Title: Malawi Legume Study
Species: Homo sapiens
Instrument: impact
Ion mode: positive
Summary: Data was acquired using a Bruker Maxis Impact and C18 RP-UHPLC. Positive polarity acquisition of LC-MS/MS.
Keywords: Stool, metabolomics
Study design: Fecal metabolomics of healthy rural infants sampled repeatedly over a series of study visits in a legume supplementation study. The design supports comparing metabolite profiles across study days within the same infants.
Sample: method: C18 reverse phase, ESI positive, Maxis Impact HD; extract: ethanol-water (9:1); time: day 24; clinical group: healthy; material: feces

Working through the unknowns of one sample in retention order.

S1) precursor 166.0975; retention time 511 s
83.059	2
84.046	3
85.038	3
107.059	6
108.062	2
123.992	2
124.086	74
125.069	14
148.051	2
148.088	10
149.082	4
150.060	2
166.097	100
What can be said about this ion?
Ion C8H12N3O+, likely [M+H]+ of C8H11N3O; structure open. This scan alone may not settle the call.
Peaks: m/z 107.059 C6H7N2+ loss of C2H5NO; m/z 124.086 C6H10N3+ loss of C2H2O; m/z 148.088 C8H10N3+ loss of H2O; m/z 166.097 precursor

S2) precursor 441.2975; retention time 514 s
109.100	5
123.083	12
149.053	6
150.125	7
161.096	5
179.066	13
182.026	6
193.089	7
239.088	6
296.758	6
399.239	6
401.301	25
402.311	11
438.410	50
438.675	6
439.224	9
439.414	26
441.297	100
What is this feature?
Ion formula C26H42NaO4+; adduct and structure open. This ion alone may not settle the call.

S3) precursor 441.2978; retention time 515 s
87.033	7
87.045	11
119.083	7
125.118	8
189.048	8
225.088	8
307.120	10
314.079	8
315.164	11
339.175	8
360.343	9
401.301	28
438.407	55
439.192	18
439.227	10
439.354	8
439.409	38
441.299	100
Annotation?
Ion formula C26H42NaO4+; adduct and structure open. This ion alone may not settle the call.

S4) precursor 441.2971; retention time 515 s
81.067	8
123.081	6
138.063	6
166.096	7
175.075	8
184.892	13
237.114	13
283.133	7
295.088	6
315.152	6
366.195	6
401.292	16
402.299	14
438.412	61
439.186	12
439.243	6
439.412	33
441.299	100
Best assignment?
Ion formula C26H42NaO4+; adduct and structure open. This ion alone may not settle the call. Much of the strong signal is not assigned to this ion.

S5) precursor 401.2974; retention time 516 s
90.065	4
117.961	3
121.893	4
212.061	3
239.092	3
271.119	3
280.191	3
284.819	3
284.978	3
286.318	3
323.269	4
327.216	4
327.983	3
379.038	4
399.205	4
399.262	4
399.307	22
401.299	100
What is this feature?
No confident match or formula.

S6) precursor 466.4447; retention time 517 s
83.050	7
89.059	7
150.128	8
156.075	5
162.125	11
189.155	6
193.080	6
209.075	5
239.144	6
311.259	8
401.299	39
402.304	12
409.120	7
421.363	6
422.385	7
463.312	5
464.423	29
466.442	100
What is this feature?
Low-mass fragments fit 150.128 C10H16N+, 89.059 C4H9O2+, 83.050 C5H7O+.

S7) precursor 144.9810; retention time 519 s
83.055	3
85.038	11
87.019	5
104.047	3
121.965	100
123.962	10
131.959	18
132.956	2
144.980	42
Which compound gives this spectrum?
Reads as inorganic or metal-containing ion.

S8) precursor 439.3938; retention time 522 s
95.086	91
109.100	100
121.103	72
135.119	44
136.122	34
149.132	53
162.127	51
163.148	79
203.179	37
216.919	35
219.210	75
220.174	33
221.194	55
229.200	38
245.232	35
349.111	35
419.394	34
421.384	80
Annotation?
Ion formula C31H51O+; adduct and structure open.

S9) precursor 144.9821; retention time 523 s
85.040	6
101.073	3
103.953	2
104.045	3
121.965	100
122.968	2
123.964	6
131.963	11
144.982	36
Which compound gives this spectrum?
Reads as inorganic or metal-containing ion.

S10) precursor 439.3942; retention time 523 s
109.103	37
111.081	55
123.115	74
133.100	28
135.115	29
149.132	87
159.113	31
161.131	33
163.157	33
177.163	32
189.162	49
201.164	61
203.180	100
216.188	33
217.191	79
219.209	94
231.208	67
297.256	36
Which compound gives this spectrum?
Best ion formula, uncertain: C31H51O+. This scan alone may not settle the call.

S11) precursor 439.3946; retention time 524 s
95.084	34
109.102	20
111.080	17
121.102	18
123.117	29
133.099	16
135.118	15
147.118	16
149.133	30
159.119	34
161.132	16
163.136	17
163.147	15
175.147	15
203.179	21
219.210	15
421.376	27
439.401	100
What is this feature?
Low-mass fragments fit 149.133 C11H17+, 147.118 C11H15+, 123.117 C9H15+, 121.102 C9H13+, 109.102 C8H13+.

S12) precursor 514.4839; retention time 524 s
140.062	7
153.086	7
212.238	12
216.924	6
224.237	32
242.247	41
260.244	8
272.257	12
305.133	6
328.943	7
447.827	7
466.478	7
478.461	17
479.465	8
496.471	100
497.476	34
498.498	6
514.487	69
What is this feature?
Tentatively the lipid Cer 31:0;O3 (C31H63NO4, [M+H]+).
Peaks: m/z 212.238 C14H30N+; m/z 224.237 C15H30N+; m/z 242.247 C15H32NO+; m/z 272.257 C16H34NO2+; m/z 478.461 C31H60NO2+ loss of 2 H2O; m/z 496.471 C31H62NO3+ loss of H2O; m/z 514.487 precursor

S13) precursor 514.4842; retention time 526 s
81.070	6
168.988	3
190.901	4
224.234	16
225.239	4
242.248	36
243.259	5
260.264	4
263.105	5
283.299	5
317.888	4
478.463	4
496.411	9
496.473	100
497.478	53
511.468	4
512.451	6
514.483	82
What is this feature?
Tentatively the lipid Cer 31:0;O3 (C31H63NO4, [M+H]+).
Peaks: m/z 81.070 C6H9+; m/z 242.248 C15H32NO+; m/z 283.299 C19H39O+; m/z 478.463 C31H60NO2+ loss of 2 H2O; m/z 496.473 C31H62NO3+ loss of H2O; m/z 514.483 precursor

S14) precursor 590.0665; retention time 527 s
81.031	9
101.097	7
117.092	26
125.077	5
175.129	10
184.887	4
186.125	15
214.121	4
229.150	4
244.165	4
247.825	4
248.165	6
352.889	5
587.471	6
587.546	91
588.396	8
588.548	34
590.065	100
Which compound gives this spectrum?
Reads as inorganic or metal-containing ion.

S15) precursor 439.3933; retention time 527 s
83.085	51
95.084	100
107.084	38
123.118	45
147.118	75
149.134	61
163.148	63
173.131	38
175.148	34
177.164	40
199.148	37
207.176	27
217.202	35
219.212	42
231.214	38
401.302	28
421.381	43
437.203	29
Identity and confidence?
Ranked ion formulas (unconfirmed): C31H51O+ 0.84; C26H51N2O3+ 0.13. If C31H51O+: fragments: 421.381 C31H49+, 219.212 C16H27+, 207.176 C14H23O+, 199.148 C15H19+, 177.164 C13H21+, 175.148 C13H19+, 163.148 C12H19+, 147.118 C11H15+, 123.118 C9H15+, 95.084 C7H11+, 83.085 C6H11+. Mass differences fit H2O to 421.381.
